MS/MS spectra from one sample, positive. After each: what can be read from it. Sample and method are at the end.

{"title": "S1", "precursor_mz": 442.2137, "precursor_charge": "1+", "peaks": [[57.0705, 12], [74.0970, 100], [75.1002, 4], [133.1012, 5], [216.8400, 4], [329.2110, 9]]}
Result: Ranked ion formulas (unconfirmed): C25H33NO4P+ (60% of fragment height). By mass alone: 74.0970 C4H12N+. RT = 9.7 min

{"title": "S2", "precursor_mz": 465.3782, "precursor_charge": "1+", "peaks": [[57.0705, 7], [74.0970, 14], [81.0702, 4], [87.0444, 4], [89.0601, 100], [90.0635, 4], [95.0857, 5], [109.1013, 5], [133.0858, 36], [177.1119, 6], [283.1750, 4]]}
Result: Fragment formulas: 109.1013 C8H13+, 95.0857 C7H11+, 57.0705 C4H9+. Likely formula C25H52O7 ([M+H]+, ion C25H53O7+). RT = 9.8 min.
Ranked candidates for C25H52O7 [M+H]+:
  CCCCCCCCCCCCCOCCOCCOCCOCCOCCOCCO, p=0.28
  none of these, p=0.72

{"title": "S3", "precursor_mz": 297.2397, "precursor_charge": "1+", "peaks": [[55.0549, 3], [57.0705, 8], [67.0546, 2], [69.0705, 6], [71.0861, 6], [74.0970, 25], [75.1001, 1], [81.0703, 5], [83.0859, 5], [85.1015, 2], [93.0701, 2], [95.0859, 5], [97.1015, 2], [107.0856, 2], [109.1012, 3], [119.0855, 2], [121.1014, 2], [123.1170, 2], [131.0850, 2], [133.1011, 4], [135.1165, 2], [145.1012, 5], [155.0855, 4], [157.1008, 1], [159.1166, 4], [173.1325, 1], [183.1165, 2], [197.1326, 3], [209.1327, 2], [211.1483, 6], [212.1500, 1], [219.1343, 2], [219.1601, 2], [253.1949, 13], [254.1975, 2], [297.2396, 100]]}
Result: Ion formula C16H34NaO3+; adduct and structure open. This ion alone may not settle the call. RT = 9.7 min

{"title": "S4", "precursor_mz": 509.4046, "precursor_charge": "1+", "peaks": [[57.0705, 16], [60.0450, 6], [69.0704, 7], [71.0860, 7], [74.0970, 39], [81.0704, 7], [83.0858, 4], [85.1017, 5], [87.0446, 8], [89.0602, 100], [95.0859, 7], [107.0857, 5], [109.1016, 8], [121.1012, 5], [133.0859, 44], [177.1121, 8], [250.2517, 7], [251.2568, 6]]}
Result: Assigned ions: 109.1016 C8H13+, 95.0859 C7H11+, 87.0446 C4H7O2+, 71.0860 C5H11+, 69.0704 C5H9+, 57.0705 C4H9+. Tentative composition C27H57O8+. RT = 9.8 min

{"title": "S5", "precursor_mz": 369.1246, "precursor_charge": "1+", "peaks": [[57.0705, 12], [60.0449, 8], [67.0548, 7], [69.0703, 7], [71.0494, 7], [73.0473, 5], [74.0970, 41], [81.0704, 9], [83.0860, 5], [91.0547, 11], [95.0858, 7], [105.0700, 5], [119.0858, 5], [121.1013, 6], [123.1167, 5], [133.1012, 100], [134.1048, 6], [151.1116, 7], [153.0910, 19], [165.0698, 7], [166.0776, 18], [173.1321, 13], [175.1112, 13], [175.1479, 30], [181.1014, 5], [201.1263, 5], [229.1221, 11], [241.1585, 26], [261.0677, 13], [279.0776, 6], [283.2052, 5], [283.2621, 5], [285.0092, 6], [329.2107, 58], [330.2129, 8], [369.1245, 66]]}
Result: Ion formula C21H22O4P+; adduct and structure open. A better scan would help confirm this. RT = 9.8 min

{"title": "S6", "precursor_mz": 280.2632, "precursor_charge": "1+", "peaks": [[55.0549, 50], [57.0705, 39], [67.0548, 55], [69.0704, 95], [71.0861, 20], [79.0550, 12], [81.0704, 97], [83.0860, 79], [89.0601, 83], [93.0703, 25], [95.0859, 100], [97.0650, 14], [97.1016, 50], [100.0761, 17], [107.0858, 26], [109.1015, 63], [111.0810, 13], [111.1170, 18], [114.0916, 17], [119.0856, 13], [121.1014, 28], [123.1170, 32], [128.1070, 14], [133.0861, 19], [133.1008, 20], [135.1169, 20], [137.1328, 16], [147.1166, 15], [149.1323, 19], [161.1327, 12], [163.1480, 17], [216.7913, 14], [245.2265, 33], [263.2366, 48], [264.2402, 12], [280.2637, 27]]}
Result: Tentatively the lipid FA 18:2 amide (C18H33NO, [M+H]+). RT = 9.8 min

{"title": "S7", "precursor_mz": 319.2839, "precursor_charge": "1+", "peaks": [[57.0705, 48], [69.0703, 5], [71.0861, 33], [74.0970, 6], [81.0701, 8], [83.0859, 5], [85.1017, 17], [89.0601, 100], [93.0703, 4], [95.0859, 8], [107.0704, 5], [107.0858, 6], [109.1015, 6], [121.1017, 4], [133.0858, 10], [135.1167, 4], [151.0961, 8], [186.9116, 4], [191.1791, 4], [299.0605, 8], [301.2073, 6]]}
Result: Main product ions: 85.1017 C6H13+, 71.0861 C5H11+, 57.0705 C4H9+. [M+H]+ of C18H38O4; probably Triethylene Glycol Monododecyl Ether, CCCCCCCCCCCCOCCOCCOCCO or a near isomer. RT = 9.7 min.
Ranked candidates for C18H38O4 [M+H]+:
  Triethylene Glycol Monododecyl Ether, CCCCCCCCCCCCOCCOCCOCCO, p=0.73
  none of these, p=0.27

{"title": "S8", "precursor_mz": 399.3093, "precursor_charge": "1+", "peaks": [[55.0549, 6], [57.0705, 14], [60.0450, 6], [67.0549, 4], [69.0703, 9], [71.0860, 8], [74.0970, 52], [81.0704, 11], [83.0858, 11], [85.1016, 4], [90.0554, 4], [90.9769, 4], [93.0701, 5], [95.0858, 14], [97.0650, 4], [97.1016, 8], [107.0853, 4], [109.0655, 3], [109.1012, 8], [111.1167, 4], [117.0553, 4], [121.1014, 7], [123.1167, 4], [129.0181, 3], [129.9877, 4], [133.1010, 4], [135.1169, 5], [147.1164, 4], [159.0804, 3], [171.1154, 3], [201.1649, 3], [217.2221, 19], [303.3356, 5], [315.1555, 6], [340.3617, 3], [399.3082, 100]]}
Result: Tentative composition C21H44NaO5+. This ion alone may not settle the call. RT = 9.8 min

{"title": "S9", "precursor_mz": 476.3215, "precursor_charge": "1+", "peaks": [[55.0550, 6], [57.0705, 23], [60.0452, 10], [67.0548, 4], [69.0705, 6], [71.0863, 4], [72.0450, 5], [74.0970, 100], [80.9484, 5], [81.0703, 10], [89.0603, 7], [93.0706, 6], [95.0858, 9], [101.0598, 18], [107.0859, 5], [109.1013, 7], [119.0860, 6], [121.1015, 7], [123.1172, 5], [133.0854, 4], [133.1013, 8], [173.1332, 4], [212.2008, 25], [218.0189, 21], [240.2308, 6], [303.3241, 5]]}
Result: Ranked ion formulas (unconfirmed): C24H46NO8+ (63% of fragment height). If C24H46NO8+: peaks explained: 212.2008 C13H26NO+, 101.0598 C5H9O2+, 57.0705 C4H9+. RT = 9.8 min

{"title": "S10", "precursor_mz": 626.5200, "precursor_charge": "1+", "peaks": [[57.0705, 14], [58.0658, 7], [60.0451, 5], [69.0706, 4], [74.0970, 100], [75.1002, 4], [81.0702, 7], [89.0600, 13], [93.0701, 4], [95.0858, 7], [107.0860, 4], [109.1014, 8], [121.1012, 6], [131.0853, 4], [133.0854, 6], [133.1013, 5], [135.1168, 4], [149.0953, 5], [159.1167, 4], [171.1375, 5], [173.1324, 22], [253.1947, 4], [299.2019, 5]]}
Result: By mass alone: 173.1324 C13H17+, 109.1014 C8H13+, 95.0858 C7H11+, 89.0600 C4H9O2+, 81.0702 C6H9+, 74.0970 C4H12N+. RT = 9.8 min

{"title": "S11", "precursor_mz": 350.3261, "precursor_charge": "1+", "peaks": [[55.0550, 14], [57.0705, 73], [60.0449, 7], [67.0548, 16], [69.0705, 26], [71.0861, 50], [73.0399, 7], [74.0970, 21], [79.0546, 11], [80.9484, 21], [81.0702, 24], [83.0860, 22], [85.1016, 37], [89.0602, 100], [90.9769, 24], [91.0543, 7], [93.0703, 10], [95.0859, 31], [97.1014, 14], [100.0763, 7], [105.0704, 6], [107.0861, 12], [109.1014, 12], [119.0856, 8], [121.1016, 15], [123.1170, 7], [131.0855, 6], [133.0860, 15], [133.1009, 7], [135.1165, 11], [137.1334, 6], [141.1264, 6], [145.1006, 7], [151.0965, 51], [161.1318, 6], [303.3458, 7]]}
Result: Tentative composition C19H44NO4+. A better scan would help confirm this. RT = 9.8 min

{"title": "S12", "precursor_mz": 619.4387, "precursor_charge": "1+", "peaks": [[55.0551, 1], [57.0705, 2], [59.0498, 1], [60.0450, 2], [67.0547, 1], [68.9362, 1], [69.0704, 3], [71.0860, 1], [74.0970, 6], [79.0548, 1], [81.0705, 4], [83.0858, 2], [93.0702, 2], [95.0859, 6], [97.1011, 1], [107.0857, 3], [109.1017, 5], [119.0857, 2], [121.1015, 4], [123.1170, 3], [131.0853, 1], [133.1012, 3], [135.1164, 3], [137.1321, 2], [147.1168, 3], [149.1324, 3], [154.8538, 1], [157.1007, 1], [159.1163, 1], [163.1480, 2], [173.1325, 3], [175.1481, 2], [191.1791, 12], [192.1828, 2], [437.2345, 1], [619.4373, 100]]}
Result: Tentative composition C31H64NaO10+. This ion alone may not settle the call. RT = 9.8 min

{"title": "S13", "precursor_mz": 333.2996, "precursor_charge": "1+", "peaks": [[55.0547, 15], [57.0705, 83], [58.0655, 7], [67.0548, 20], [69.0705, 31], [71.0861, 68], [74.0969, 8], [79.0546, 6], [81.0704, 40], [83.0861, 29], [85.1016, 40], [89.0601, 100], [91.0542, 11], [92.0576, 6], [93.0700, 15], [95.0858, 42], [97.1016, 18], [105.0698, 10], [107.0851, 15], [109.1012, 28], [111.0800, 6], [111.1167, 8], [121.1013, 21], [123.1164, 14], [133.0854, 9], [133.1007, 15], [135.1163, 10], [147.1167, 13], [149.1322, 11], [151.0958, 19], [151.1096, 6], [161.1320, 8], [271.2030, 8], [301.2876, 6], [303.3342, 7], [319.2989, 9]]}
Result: Tentatively 2-[2-(2-tridecoxyethoxy)ethoxy]ethanol, CCCCCCCCCCCCCOCCOCCOCCO or a related isomer (C19H40O4, [M+H]+). RT = 9.8 min.
Ranked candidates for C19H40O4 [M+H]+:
  2-[2-(2-tridecoxyethoxy)ethoxy]ethanol, CCCCCCCCCCCCCOCCOCCOCCO, p=0.37
  none of these, p=0.63

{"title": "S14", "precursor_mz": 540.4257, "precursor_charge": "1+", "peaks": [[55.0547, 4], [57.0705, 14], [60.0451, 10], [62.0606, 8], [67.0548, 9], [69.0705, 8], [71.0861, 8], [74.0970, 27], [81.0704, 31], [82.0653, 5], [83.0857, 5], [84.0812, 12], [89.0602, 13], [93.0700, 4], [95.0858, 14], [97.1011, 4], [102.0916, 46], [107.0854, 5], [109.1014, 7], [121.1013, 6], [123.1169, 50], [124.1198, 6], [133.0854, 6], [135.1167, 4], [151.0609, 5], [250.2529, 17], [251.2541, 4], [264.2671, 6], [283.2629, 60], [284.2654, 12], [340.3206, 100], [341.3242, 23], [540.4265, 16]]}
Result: Main product ions: 283.2629 C18H35O2+, 123.1169 C9H15+, 102.0916 C5H12NO+. Likely formula C31H57NO6 ([M+H]+, ion C31H58NO6+). RT = 9.8 min.
Ranked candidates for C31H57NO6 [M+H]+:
  CCCCCCCCCCCCCCCC(=O)OCCN1C(C)(C)CC(OC(=O)CCC(=O)O)CC1(C)C (in silico), p=0.23
  none of these, p=0.77

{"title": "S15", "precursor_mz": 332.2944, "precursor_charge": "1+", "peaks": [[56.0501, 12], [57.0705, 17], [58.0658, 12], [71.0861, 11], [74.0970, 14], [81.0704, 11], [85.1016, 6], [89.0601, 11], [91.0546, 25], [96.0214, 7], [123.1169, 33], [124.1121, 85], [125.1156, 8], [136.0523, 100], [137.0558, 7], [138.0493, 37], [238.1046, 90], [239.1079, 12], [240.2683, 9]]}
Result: Fragment formulas: 124.1121 C8H14N+, 123.1169 C9H15+, 91.0546 C7H7+. Tentative composition C22H38NO+. Some main peaks are unassigned, so the spectrum may be mixed. RT = 9.7 min

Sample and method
Source given for the study: environmental samples
Instrument: Q Exactive HF
Preparation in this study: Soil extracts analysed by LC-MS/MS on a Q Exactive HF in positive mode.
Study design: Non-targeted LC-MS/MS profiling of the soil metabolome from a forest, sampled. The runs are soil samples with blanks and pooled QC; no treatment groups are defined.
Material: forest soil
Method: positive mode LC-MS/MS, Q Exactive HF
Setting: forest
Project: Tuebingen Forest Soil Meta-Metabolome
